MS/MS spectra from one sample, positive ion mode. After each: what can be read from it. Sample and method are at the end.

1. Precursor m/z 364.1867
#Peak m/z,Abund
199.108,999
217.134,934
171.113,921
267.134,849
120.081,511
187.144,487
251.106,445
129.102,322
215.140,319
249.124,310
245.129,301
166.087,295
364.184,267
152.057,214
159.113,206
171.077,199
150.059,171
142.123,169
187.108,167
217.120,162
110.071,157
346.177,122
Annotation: [M+H]+ of C18H25N3O5; a weak lead is Pro-Thr-Phe, CC(O)C(NC(=O)C1CCCN1)C(=O)NC(Cc1ccccc1)C(=O)O or something close to it. (p = 0.52). Observed at 1.9 min.
Chance of each structure for C18H25N3O5 [M+H]+: 52% Pro-Thr-Phe, CC(O)C(NC(=O)C1CCCN1)C(=O)NC(Cc1ccccc1)C(=O)O | 48% none of these
Peak assignments: m/z 110.071 C5H8N3+ | m/z 142.123 C8H16NO+ | m/z 159.113 C7H15N2O2+ | m/z 166.087 C9H12NO2+ | m/z 171.077 C7H11N2O3+ | m/z 171.113 C8H15N2O2+ | m/z 187.108 C8H15N2O3+ | m/z 187.144 C9H19N2O2+ | m/z 199.108 C9H15N2O3+ | m/z 215.140 C10H19N2O3+ | m/z 217.134 C13H17N2O+ | m/z 245.129 C14H17N2O2+ | m/z 249.124 C13H17N2O3+ | m/z 251.106 C17H15O2+ | m/z 267.134 C13H19N2O4+ | m/z 346.177 C18H24N3O4+ | m/z 364.184 C18H26N3O5+ precursor

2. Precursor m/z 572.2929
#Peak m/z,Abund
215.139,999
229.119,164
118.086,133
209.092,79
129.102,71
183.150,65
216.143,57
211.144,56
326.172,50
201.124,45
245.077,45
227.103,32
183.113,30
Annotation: C25H42N5O10+; most likely C25H41N5O10 as [M+H]+. No structure assigned. (p = 0.88). Observed at 2.0 min.
Peak assignments: m/z 118.086 C5H12NO2+ | m/z 183.150 C10H19N2O+ | m/z 201.124 C9H17N2O3+ | m/z 209.092 C10H13N2O3+ | m/z 211.144 C11H19N2O2+ | m/z 215.139 C10H19N2O3+ | m/z 229.119 C10H17N2O4+ | m/z 245.077 C9H13N2O6+ | m/z 326.172 C15H24N3O5+

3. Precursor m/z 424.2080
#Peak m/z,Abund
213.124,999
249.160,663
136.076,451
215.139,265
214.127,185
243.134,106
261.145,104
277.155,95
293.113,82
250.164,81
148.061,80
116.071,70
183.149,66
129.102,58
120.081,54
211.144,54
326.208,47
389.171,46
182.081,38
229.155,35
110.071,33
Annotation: [M+H]+ of C20H29N3O7; a weak lead is Ile-Tyr-Glu, CCC(C)C(N)C(=O)NC(Cc1ccc(O)cc1)C(=O)NC(CCC(=O)O)C(=O)O or something close to it. (p = 0.51). Observed at 2.0 min.
Peak assignments: m/z 116.071 C5H10NO2+ | m/z 136.076 C8H10NO+ | m/z 148.061 C5H10NO4+ | m/z 183.149 C10H19N2O+ | m/z 211.144 C11H19N2O2+ | m/z 213.124 C10H17N2O3+ | m/z 215.139 C10H19N2O3+ | m/z 243.134 C11H19N2O4+ | m/z 249.160 C14H21N2O2+ | m/z 261.145 C11H21N2O5+ | m/z 277.155 C15H21N2O3+ | m/z 293.113 C14H17N2O5+ | m/z 326.208 C16H28N3O4+ | m/z 389.171 C20H25N2O6+

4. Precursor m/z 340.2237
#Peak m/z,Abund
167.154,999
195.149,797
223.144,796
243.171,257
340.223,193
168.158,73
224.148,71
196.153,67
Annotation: Ion formula probably C17H30N3O4+. (p = 0.78). Observed at 2.2 min.
Peak assignments: m/z 167.154 C10H19N2+ | m/z 195.149 C11H19N2O+ | m/z 223.144 C12H19N2O2+ | m/z 243.171 C12H23N2O3+ | m/z 340.223 C17H30N3O4+ precursor

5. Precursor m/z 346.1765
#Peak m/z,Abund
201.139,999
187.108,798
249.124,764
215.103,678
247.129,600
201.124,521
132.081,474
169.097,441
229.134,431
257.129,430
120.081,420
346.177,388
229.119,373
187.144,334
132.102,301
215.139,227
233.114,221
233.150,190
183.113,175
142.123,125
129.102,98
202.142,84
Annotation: Ion formula probably C18H24N3O4+. Another ion of the same compound would help confirm this. (p = 0.82). Observed at 2.0 min.
Peak assignments: m/z 132.081 C9H10N+ | m/z 132.102 C6H14NO2+ | m/z 142.123 C8H16NO+ | m/z 169.097 C8H13N2O2+ | m/z 183.113 C9H15N2O2+ | m/z 187.108 C8H15N2O3+ | m/z 187.144 C9H19N2O2+ | m/z 201.124 C9H17N2O3+ | m/z 201.139 C13H17N2+ | m/z 215.103 C9H15N2O4+ | m/z 215.139 C10H19N2O3+ | m/z 229.119 C10H17N2O4+ | m/z 229.134 C14H17N2O+ | m/z 249.124 C13H17N2O3+ | m/z 257.129 C15H17N2O2+ | m/z 346.177 C18H24N3O4+ precursor

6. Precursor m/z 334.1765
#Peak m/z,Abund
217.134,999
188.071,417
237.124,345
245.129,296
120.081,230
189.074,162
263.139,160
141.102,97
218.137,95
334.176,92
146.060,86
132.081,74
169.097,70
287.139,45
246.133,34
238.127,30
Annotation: [M+H]+ of C17H23N3O4; a weak lead is Pro-Phe-Ala, CC(NC(=O)C(Cc1ccccc1)NC(=O)C1CCCN1)C(=O)O or something close to it. (p = 0.52). Observed at 1.9 min.
Chance of each structure for C17H23N3O4 [M+H]+: 37% Pro-Phe-Ala, CC(NC(=O)C(Cc1ccccc1)NC(=O)C1CCCN1)C(=O)O | 63% none of these
Peak assignments: m/z 132.081 C9H10N+ | m/z 141.102 C7H13N2O+ | m/z 146.060 C9H8NO+ | m/z 169.097 C8H13N2O2+ | m/z 188.071 C11H10NO2+ | m/z 217.134 C13H17N2O+ | m/z 237.124 C12H17N2O3+ | m/z 245.129 C14H17N2O2+ | m/z 263.139 C14H19N2O3+ | m/z 287.139 C16H19N2O3+ | m/z 334.176 C17H24N3O4+ precursor

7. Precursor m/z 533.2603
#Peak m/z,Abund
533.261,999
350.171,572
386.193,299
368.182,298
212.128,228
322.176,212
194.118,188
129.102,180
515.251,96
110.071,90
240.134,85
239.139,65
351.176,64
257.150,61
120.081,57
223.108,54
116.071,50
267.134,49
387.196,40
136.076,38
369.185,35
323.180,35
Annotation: Ion formula probably C26H37N4O8+. (p = 0.57). Observed at 2.2 min.
Peak assignments: m/z 110.071 C5H8N3+ | m/z 116.071 C5H10NO2+ | m/z 136.076 C8H10NO+ | m/z 194.118 C11H16NO2+ | m/z 212.128 C11H18NO3+ | m/z 223.108 C11H15N2O3+ | m/z 239.139 C12H19N2O3+ | m/z 240.134 C11H18N3O3+ | m/z 257.150 C12H21N2O4+ | m/z 267.134 C13H19N2O4+ | m/z 322.176 C16H24N3O4+ | m/z 350.171 C17H24N3O5+ | m/z 368.182 C17H26N3O6+ | m/z 386.193 C17H28N3O7+ | m/z 515.251 C26H35N4O7+ | m/z 533.261 C26H37N4O8+ precursor

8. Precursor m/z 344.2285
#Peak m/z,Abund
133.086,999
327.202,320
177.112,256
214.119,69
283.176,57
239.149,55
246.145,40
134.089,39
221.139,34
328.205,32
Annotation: Likely heptaethylene glycol, OCCOCCOCCOCCOCCOCCOCCO (C14H30O8, [M+NH4]+). Likely class: Organooxygen compounds. (p = 0.79). Observed at 1.9 min.
Chance of each structure for C14H30O8 [M+NH4]+: 79% heptaethylene glycol, OCCOCCOCCOCCOCCOCCOCCO | 21% none of these
Peak assignments: m/z 133.086 C6H13O3+ (piece *CCOCCOCCO) | m/z 177.112 C8H17O4+ (piece *CCOCCOCCOCCO) | m/z 239.149 C10H23O6+ (piece *OCCOCCOCCOCCOCCO) | m/z 283.176 C12H27O7+ (piece *OCCOCCOCCOCCOCCOCCO) | m/z 327.202 C14H31O8+

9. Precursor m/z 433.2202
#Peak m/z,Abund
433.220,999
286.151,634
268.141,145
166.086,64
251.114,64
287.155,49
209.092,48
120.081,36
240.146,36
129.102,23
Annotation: C20H29N6O5+; most likely C20H28N6O5 as [M+H]+. No structure assigned. (p = 0.87). Observed at 1.9 min.
Peak assignments: m/z 166.086 C9H12NO2+ | m/z 209.092 C10H13N2O3+ | m/z 240.146 C10H18N5O2+ | m/z 251.114 C11H15N4O3+ | m/z 268.141 C11H18N5O3+ | m/z 286.151 C11H20N5O4+ | m/z 433.220 C20H29N6O5+ precursor

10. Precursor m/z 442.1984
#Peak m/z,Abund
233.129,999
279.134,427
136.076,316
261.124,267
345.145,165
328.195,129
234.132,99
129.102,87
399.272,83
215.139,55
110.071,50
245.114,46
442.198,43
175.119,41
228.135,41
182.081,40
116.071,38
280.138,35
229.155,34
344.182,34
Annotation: [M+H]+ of C23H27N3O6; a weak lead is Pro-Tyr-Tyr, O=C(O)C(Cc1ccc(O)cc1)NC(=O)C(Cc1ccc(O)cc1)NC(=O)C1CCCN1 or something close to it. Likely class: Polypeptides. (p = 0.52). Observed at 2.0 min.
Chance of each structure for C23H27N3O6 [M+H]+: 38% Pro-Tyr-Tyr, O=C(O)C(Cc1ccc(O)cc1)NC(=O)C(Cc1ccc(O)cc1)NC(=O)C1CCCN1 | 62% none of these
Peak assignments: m/z 110.071 C5H8N3+ | m/z 136.076 C8H10NO+ | m/z 182.081 C9H12NO3+ | m/z 215.139 C10H19N2O3+ | m/z 228.135 C10H18N3O3+ | m/z 233.129 C13H17N2O2+ | m/z 245.114 C10H17N2O5+ | m/z 261.124 C14H17N2O3+ | m/z 279.134 C14H19N2O4+ | m/z 345.145 C18H21N2O5+ | m/z 442.198 C23H28N3O6+ precursor

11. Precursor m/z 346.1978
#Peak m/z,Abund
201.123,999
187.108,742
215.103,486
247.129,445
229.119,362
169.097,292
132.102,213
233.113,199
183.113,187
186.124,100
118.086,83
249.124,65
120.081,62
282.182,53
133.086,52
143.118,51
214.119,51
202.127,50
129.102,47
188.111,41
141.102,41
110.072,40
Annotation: [M+H]+ of C15H27N3O6; a weak lead is Ile-Asp-Val, CCC(C)C(N)C(=O)NC(CC(=O)O)C(=O)NC(C(=O)O)C(C)C or something close to it. (p = 0.50). Observed at 2.0 min.
Peak assignments: m/z 118.086 C5H12NO2+ | m/z 132.102 C6H14NO2+ | m/z 133.086 C6H13O3+ | m/z 141.102 C7H13N2O+ | m/z 143.118 C7H15N2O+ | m/z 169.097 C8H13N2O2+ | m/z 183.113 C9H15N2O2+ | m/z 186.124 C8H16N3O2+ | m/z 187.108 C8H15N2O3+ | m/z 201.123 C9H17N2O3+ | m/z 214.119 C9H16N3O3+ | m/z 215.103 C9H15N2O4+ | m/z 229.119 C10H17N2O4+ | m/z 233.113 C9H17N2O5+ | m/z 247.129 C10H19N2O5+ | m/z 249.124 C13H17N2O3+ | m/z 282.182 C14H24N3O3+

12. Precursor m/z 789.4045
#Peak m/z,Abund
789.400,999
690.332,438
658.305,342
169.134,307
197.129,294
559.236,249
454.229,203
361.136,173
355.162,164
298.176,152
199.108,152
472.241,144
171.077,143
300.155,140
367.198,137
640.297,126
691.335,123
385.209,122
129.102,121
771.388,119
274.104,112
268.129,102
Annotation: Small ions: 171.077 C7H11N2O3+, 169.134 C9H17N2O+. Observed at 2.1 min.

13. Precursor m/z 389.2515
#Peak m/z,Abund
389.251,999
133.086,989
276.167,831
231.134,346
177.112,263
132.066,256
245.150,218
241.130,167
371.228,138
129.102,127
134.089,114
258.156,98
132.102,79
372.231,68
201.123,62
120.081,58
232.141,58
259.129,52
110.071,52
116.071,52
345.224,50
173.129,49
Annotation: Ion formula probably C16H33N6O5+. (p = 0.67). Observed at 2.2 min.
Peak assignments: m/z 110.071 C5H8N3+ | m/z 116.071 C5H10NO2+ | m/z 132.066 C5H10NO3+ | m/z 132.102 C6H14NO2+ | m/z 133.086 C6H13O3+ | m/z 173.129 C8H17N2O2+ | m/z 177.112 C8H17O4+ | m/z 201.123 C9H17N2O3+ | m/z 231.134 C10H19N2O4+ | m/z 232.141 C8H18N5O3+ | m/z 241.130 C10H17N4O3+ | m/z 245.150 C11H21N2O4+ | m/z 258.156 C10H20N5O3+ | m/z 259.129 C11H19N2O5+ | m/z 276.167 C10H22N5O4+ | m/z 345.224 C14H29N6O4+ | m/z 389.251 C16H33N6O5+ precursor

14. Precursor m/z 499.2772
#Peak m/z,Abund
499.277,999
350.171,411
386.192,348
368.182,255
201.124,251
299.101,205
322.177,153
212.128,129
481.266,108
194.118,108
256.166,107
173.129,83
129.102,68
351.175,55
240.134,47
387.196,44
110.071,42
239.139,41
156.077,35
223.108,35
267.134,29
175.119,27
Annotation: Losses from the precursor: H2O to 481.266. Small ions: 173.129 C8H17N2O2+, 156.077 C6H10N3O2+, 110.071 C5H8N3+. Candidate ion formulas, none certain: C23H39N4O8+ (score 0.33, explains 97%). Observed at 2.0 min.

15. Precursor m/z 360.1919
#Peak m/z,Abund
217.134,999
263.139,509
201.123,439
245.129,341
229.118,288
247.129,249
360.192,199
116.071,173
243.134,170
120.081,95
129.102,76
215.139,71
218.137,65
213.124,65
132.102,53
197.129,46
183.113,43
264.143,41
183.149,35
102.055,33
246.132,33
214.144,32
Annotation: [M+H]+ of C19H25N3O4; a weak lead is Pro-Pro-Phe, O=C(O)C(Cc1ccccc1)NC(=O)C1CCCN1C(=O)C1CCCN1 or something close to it. (p = 0.52). Observed at 2.1 min.
Chance of each structure for C19H25N3O4 [M+H]+: 52% Pro-Pro-Phe, O=C(O)C(Cc1ccccc1)NC(=O)C1CCCN1C(=O)C1CCCN1 | 7% Pro-Phe-Pro, O=C(NC(Cc1ccccc1)C(=O)N1CCCC1C(=O)O)C1CCCN1 | 3% Phe-Pro-Pro, NC(Cc1ccccc1)C(=O)N1CCCC1C(=O)N1CCCC1C(=O)O | 38% none of these
Peak assignments: m/z 116.071 C5H10NO2+ | m/z 132.102 C6H14NO2+ | m/z 183.113 C9H15N2O2+ | m/z 197.129 C10H17N2O2+ | m/z 201.123 C9H17N2O3+ | m/z 213.124 C10H17N2O3+ | m/z 215.139 C10H19N2O3+ | m/z 217.134 C13H17N2O+ | m/z 229.118 C10H17N2O4+ | m/z 243.134 C11H19N2O4+ | m/z 245.129 C14H17N2O2+ | m/z 263.139 C14H19N2O3+ | m/z 360.192 C19H26N3O4+ precursor

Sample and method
Source: Pseudomonas sp. GV085
Acquired on: Q Exactive
Material: culture supernatant
Strain: Pseudomonas sp. GV085
Medium: R2A
Extract: methanol-water (1:1)
Method: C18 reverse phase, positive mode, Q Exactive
Study: Populus trees 153 microbial isolates
Tags: Populus tree, Plant-microbiome
